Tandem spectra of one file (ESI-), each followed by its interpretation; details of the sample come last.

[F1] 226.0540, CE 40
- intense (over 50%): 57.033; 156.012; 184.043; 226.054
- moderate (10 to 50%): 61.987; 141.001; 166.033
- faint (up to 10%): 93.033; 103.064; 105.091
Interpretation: Ion formula probably C10H12NO3S-. This spectrum alone may not be enough to confirm it. Eluted at 8.6 min.

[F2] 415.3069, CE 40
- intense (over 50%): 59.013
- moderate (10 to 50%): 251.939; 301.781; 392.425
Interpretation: Ion formula probably C23H43O6-. Eluted at 8.7 min.

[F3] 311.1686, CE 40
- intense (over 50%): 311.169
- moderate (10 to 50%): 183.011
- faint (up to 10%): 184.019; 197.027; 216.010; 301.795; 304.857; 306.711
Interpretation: C17H27O3S-; most likely C17H28O3S as [M-H]-. No structure assigned. This scan alone may not settle the call. Confidence 0.79. Eluted at 8.6 min.
Peak formulas, by exact mass: 183.011 = C8H7O3S- (loss of C9H20); 311.169 = C17H27O3S- precursor
Ranked candidates for C17H28O3S [M-H]-: C11-LAS, CCCCCCC(CCCC)c1ccc(S(=O)(=O)O)cc1: 0.22; 4-undecan-3-ylbenzenesulfonic acid, CCCCCCCCC(CC)c1ccc(S(=O)(=O)O)cc1: 0.14; 4-undecylbenzenesulfonic acid, CCCCCCCCCCCc1ccc(S(=O)(=O)O)cc1: 0.03; none of these: 0.61

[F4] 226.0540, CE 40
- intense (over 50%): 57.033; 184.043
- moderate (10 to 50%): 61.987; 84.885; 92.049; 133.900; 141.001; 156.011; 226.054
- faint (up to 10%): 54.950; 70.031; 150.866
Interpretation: Ion formula probably C10H12NO3S-. This spectrum alone may not be enough to confirm it. Eluted at 8.7 min.

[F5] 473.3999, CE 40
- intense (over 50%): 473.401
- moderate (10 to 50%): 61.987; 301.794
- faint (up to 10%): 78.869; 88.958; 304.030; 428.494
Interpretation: Ion formula probably C31H53O3-. This scan alone may not settle the call. Eluted at 8.6 min.

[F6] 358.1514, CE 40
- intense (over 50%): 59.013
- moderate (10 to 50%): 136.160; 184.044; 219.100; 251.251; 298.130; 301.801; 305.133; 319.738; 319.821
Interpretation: Ion formula probably C16H24NO8-. Much of the strong signal is not assigned to this ion. Eluted at 8.6 min.

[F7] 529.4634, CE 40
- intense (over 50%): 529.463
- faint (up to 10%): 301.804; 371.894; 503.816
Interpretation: Ion formula probably C35H61O3-. This scan alone may not settle the call. Eluted at 8.6 min.

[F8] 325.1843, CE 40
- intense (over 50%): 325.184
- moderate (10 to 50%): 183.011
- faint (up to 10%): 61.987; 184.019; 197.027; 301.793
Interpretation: [M-H]- of C18H30O3S; a weak lead is 4-dodecan-3-ylbenzenesulfonic acid, CCCCCCCCCC(CC)c1ccc(S(=O)(=O)O)cc1 or something close to it. Confidence 0.51. Eluted at 8.7 min.
Peak formulas, by exact mass: 183.011 = C8H7O3S- (loss of C10H22); 197.027 = C9H9O3S- (loss of C9H20); 325.184 = C18H29O3S- precursor
Ranked candidates for C18H30O3S [M-H]-: 4-dodecan-3-ylbenzenesulfonic acid, CCCCCCCCCC(CC)c1ccc(S(=O)(=O)O)cc1: 0.28; Dodecylbenzenesulfonic acid, CCCCCCCCCCCCc1ccc(S(=O)(=O)O)cc1: 0.09; 4-dodecan-4-ylbenzenesulfonic acid, CCCCCCCCC(CCC)c1ccc(S(=O)(=O)O)cc1: 0.07; 4-dodecan-6-ylbenzenesulfonic acid, CCCCCCC(CCCCC)c1ccc(S(=O)(=O)O)cc1: 0.06; 4-dodecan-5-ylbenzenesulfonic acid, CCCCCCCC(CCCC)c1ccc(S(=O)(=O)O)cc1: 0.06; none of these: 0.44

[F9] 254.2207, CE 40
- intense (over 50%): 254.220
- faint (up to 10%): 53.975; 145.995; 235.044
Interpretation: Ion formula probably C16H29O2-. The selected precursor is its M+1 isotope peak. Eluted at 8.7 min.

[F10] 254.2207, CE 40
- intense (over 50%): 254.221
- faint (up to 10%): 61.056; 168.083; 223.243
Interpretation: Ion formula probably C16H29O2-. The selected precursor is its M+1 isotope peak. Eluted at 8.8 min.

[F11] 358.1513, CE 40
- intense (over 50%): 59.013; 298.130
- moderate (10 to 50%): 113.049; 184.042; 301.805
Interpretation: Ion formula probably C16H24NO8-. Eluted at 8.7 min.

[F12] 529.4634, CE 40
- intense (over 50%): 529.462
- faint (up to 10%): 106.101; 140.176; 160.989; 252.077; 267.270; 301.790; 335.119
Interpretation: Ion formula probably C35H61O3-. This scan alone may not settle the call. Eluted at 8.8 min.

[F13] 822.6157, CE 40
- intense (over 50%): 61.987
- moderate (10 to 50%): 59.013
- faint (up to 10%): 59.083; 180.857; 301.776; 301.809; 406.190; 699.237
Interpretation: Ion formula probably C45H90ClNO7P-. This ion alone may not settle the call. Eluted at 8.6 min.

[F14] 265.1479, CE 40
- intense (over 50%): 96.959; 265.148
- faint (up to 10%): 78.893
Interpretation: Ion formula probably C12H25O4S-. This scan alone may not settle the call. Eluted at 8.7 min.

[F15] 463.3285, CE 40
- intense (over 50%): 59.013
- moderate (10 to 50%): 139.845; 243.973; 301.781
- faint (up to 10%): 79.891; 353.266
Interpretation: Ion formula probably C24H47O8-. This scan alone may not settle the call. Eluted at 8.6 min.

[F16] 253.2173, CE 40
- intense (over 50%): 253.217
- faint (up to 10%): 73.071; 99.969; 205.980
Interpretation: Ion formula probably C16H29O2-. Eluted at 8.6 min.

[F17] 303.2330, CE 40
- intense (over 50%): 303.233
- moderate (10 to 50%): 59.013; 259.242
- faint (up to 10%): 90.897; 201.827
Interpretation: C20H31O2-; most likely C20H32O2 as [M-H]-. No structure assigned. Eluted at 8.7 min.

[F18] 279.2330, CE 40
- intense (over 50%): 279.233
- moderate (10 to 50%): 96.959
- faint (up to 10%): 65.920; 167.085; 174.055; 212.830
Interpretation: Ion formula probably C18H31O2-. Eluted at 8.7 min.

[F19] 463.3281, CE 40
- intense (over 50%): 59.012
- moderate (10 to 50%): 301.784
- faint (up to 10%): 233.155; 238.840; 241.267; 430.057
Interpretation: Ion formula probably C24H47O8-. This scan alone may not settle the call. Eluted at 8.7 min.

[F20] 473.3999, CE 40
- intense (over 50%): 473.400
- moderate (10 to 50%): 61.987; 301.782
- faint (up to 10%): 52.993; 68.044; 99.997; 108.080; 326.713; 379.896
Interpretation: Ion formula probably C31H53O3-. This scan alone may not settle the call. Eluted at 8.7 min.

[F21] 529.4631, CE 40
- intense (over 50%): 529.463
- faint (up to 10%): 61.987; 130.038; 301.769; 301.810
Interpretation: Ion formula probably C35H61O3-. This scan alone may not settle the call. Eluted at 8.7 min.

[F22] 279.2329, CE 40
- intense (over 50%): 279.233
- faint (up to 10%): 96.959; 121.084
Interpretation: Ion formula probably C18H31O2-. This scan alone may not settle the call. Eluted at 8.6 min.

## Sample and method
Acquired on: Thermo Q Exactive HF hybrid Orbitrap
Run type: blank
Title: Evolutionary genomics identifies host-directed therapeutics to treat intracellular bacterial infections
